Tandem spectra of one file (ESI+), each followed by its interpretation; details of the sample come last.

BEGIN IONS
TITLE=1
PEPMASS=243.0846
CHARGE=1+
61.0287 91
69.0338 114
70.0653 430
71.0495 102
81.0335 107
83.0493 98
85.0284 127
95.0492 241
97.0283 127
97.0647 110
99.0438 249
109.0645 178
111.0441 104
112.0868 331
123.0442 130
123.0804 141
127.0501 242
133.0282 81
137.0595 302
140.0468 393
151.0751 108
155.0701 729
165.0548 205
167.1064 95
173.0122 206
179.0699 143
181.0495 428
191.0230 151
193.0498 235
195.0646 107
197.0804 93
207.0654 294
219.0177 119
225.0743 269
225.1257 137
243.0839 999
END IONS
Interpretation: Precursor loses H2O to 225.0743, CH2O2 to 197.0804, CH2O2 + H2O to 179.0699. Fragments with one fitting formula: 155.0701 C8H11O3+, 127.0501 C5H7N2O2+, 123.0804 C8H11O+, 123.0442 C7H7O2+, 112.0868 C5H10N3+, 111.0441 C6H7O2+, 109.0645 C7H9O+, 99.0438 C5H7O2+, 97.0647 C6H9O+, 97.0283 C5H5O2+, 95.0492 C6H7O+, 85.0284 C4H5O2+, 83.0493 C5H7O+, 81.0335 C5H5O+, 71.0495 C4H7O+, 70.0653 C4H8N+, 69.0338 C4H5O+, 61.0287 C2H5O2+. Possible markers: 70.0653 (proline immonium). No confident formula. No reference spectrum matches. Eluted at 30 s.

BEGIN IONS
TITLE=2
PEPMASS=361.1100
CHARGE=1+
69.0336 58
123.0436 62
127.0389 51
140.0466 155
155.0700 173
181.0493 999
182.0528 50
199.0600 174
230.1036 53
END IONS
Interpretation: Formula candidates: C19H21O5S+ (score 0.50, explains 82%); C13H22NaO10+ (score 0.48, explains 82%). Assuming C19H21O5S+: main product ions: 199.0600 C9H11O5+, 181.0493 C9H9O4+, 155.0700 C8H11O3+, 127.0389 C6H7O3+, 123.0436 C7H7O2+, 69.0336 C4H5O+. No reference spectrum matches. Eluted at 51 s.

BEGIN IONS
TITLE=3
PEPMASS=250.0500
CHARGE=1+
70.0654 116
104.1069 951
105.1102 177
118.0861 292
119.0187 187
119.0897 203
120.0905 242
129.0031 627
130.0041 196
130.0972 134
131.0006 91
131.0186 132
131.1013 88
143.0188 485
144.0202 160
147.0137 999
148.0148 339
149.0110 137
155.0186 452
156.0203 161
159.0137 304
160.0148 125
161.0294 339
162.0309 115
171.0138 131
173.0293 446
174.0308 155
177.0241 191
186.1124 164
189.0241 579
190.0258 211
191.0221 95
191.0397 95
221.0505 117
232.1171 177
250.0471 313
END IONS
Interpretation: Fragments with one fitting formula: 130.0972 C5H12N3O+, 118.0861 C5H12NO2+, 70.0654 C4H8N+. No confident formula. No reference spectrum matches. Eluted at 16 s.

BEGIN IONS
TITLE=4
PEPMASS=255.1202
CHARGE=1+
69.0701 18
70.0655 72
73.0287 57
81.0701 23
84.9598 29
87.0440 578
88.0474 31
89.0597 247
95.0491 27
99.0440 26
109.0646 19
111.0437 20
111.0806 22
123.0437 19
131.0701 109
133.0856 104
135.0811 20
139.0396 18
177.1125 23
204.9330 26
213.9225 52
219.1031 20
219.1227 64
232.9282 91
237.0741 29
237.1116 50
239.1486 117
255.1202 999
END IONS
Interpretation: Fragments with one fitting formula: 133.0856 C6H13O3+, 131.0701 C6H11O3+, 89.0597 C4H9O2+, 87.0440 C4H7O2+, 73.0287 C3H5O2+, 70.0655 C4H8N+. Possible markers: 133.0856 (polyethylene glycol unit), 89.0597 (polyethylene glycol unit). No confident formula. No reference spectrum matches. Eluted at 46 s.

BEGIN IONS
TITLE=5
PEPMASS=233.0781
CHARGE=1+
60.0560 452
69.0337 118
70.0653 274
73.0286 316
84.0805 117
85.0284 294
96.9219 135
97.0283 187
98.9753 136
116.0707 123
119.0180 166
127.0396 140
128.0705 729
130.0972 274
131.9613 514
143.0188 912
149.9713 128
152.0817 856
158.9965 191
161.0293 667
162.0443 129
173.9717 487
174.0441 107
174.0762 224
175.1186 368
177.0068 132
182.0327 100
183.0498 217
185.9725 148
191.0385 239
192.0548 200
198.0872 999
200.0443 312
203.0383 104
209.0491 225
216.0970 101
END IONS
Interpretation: Fragments with one fitting formula: 152.0817 C7H10N3O+, 130.0972 C5H12N3O+, 128.0705 C6H10NO2+, 116.0707 C5H10NO2+, 97.0283 C5H5O2+, 85.0284 C4H5O2+, 84.0805 C5H10N+, 73.0286 C3H5O2+, 70.0653 C4H8N+, 69.0337 C4H5O+. Possible markers: 70.0653 (proline immonium). No confident formula. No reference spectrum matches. Eluted at 14 s.

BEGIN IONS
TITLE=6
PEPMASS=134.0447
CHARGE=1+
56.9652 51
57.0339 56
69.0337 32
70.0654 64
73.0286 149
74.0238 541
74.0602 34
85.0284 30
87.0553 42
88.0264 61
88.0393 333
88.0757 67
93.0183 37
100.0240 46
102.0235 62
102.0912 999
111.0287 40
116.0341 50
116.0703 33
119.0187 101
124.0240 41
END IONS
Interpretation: Likely formula C4H7NO4 ([M+H]+, ion C4H8NO4+). Eluted at 15 s.

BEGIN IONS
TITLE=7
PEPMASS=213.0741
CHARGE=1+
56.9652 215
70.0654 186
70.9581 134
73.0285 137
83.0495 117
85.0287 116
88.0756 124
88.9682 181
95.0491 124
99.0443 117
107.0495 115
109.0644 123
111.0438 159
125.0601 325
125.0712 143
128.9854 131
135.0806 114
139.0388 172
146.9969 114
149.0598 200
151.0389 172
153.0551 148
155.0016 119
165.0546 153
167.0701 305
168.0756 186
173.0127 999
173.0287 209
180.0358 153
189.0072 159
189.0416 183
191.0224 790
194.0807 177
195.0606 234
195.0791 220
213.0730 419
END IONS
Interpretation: Fragments with one fitting formula: 139.0388 C7H7O3+, 135.0806 C9H11O+, 111.0438 C6H7O2+, 109.0644 C7H9O+, 99.0443 C5H7O2+, 95.0491 C6H7O+, 85.0287 C4H5O2+, 83.0495 C5H7O+, 73.0285 C3H5O2+, 70.0654 C4H8N+. Possible markers: 70.0654 (proline immonium). No confident formula. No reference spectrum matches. Eluted at 28 s.

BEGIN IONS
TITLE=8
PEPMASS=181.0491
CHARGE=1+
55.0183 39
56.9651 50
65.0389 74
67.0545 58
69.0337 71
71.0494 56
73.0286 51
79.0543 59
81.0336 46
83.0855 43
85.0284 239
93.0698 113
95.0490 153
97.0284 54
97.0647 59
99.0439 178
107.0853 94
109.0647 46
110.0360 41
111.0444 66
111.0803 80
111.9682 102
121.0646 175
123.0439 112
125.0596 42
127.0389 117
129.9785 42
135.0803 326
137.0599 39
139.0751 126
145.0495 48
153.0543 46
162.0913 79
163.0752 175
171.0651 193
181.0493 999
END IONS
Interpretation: Precursor loses CO to 153.0543, CO2 to 137.0599, C3H2O3 to 95.0490. Fragments with one fitting formula: 153.0543 C8H9O3+, 137.0599 C8H9O2+, 127.0389 C6H7O3+, 125.0596 C7H9O2+, 123.0439 C7H7O2+, 121.0646 C8H9O+, 111.0444 C6H7O2+, 109.0647 C7H9O+, 99.0439 C5H7O2+, 97.0284 C5H5O2+, 95.0490 C6H7O+, 93.0698 C7H9+, 85.0284 C4H5O2+, 81.0336 C5H5O+, 79.0543 C6H7+, 73.0286 C3H5O2+, 71.0494 C4H7O+, 69.0337 C4H5O+, 67.0545 C5H7+, 65.0389 C5H5+, 55.0183 C3H3O+. No confident formula. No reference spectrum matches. Eluted at 33 s.

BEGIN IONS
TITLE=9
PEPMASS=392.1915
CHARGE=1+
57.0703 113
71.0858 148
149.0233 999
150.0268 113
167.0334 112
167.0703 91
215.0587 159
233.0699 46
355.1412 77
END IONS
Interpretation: Fragments with one fitting formula: 71.0858 C5H11+, 57.0703 C4H9+. No confident formula. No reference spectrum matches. Eluted at 37 s.

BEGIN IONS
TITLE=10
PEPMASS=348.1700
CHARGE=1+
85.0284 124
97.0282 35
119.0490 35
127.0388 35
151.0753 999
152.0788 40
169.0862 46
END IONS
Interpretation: Fragments with one fitting formula: 85.0284 C4H5O2+. No confident formula. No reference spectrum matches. Eluted at 48 s.

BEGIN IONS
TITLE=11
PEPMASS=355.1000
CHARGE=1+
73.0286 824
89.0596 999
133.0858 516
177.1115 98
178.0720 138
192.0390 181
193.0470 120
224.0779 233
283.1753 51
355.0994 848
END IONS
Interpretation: Precursor loses C6H10O5 to 193.0470. Fragments with one fitting formula: 133.0858 C6H13O3+, 89.0596 C4H9O2+, 73.0286 C3H5O2+. Possible markers: 133.0858 (polyethylene glycol unit), 89.0596 (polyethylene glycol unit). Formula candidates: C14H20NaO9+ (score 0.48, explains 74%). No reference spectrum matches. Eluted at 37 s.

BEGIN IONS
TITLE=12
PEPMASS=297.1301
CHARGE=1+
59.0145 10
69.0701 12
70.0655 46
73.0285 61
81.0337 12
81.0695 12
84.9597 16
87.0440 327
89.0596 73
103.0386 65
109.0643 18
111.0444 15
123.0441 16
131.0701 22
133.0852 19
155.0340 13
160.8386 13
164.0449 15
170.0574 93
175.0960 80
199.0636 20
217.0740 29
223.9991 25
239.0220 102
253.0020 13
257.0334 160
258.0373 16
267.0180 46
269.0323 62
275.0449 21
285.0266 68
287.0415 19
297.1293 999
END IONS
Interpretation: Fragments with one fitting formula: 131.0701 C6H11O3+, 103.0386 C4H7O3+, 89.0596 C4H9O2+, 87.0440 C4H7O2+, 73.0285 C3H5O2+, 70.0655 C4H8N+. Possible markers: 89.0596 (polyethylene glycol unit). No confident formula. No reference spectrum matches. Eluted at 52 s.

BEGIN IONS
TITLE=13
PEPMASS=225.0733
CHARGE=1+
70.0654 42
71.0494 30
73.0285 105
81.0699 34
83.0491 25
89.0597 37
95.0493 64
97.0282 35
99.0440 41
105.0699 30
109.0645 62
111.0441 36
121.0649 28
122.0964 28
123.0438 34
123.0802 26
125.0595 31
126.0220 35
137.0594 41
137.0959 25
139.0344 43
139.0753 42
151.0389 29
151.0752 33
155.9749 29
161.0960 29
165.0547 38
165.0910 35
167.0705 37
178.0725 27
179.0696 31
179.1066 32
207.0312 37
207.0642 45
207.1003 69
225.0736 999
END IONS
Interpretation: Fragments with one fitting formula: 125.0595 C7H9O2+, 123.0802 C8H11O+, 111.0441 C6H7O2+, 109.0645 C7H9O+, 99.0440 C5H7O2+, 97.0282 C5H5O2+, 95.0493 C6H7O+, 89.0597 C4H9O2+, 83.0491 C5H7O+, 81.0699 C6H9+, 73.0285 C3H5O2+, 71.0494 C4H7O+, 70.0654 C4H8N+. Possible markers: 89.0597 (polyethylene glycol unit), 70.0654 (proline immonium). No confident formula. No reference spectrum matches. Eluted at 36 s.

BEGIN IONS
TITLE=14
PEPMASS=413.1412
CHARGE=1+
87.0442 30 C4H7O2+
149.9000 9
185.0412 36 C6H10NaO5+
189.0522 41 C9H10NaO3+
250.0808 97 C11H15NaO5+•
251.0887 157 C11H16NaO5+
377.3069 8
413.1414 999 C17H26NaO10+ precursor
END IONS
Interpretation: Tentatively COc1cc(CC(O)CO)cc(OC)c1OC1OC(CO)C(O)C(O)C1O or a related isomer (C17H26O10, [M+Na]+). Confidence 0.62. Eluted at 48 s.
Chance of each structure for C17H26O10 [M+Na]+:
- COc1cc(CC(O)CO)cc(OC)c1OC1OC(CO)C(O)C(O)C1O: 62%
- not listed: 38%

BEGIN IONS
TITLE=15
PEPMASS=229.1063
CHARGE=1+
84.9596 39
95.0491 42 C6H7O+
98.9754 34
99.0441 43 C5H7O2+
109.0647 45 C7H9O+
116.0707 39
123.0802 34
149.0598 34
151.0750 36
165.0911 43 C10H13O2+
167.0701 999 C9H11O3+
168.0737 72
169.0858 95 C9H13O3+
177.0065 31
181.0493 105 C9H9O4+
181.0853 30
193.0854 55 C11H13O3+
201.0428 60
211.0948 36
219.0539 35
229.1045 161 C11H17O5+ precursor
END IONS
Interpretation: Best ion formula, uncertain: C11H17O5+. Another ion of the same compound would help confirm this. Confidence 0.87. Eluted at 40 s.

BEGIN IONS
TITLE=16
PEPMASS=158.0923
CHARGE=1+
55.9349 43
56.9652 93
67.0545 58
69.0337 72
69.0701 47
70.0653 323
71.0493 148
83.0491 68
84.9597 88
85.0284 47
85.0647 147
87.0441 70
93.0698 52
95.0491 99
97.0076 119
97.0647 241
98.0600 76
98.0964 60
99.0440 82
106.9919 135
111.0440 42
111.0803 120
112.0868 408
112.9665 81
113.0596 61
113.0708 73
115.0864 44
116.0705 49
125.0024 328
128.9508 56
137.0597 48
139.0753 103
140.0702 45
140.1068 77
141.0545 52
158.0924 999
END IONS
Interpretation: Likely formula C6H11N3O2 ([M+H]+, ion C6H12N3O2+). Eluted at 22 s.

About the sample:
Source given for the study: environmental samples
Instrument: Q Exactive
Study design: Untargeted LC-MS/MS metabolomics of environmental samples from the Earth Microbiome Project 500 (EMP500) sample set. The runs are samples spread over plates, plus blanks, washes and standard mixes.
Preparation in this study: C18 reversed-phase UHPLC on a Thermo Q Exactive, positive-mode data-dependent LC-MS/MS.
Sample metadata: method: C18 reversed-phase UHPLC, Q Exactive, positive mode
Dataset: EMP 500 Metabolomics
Keywords: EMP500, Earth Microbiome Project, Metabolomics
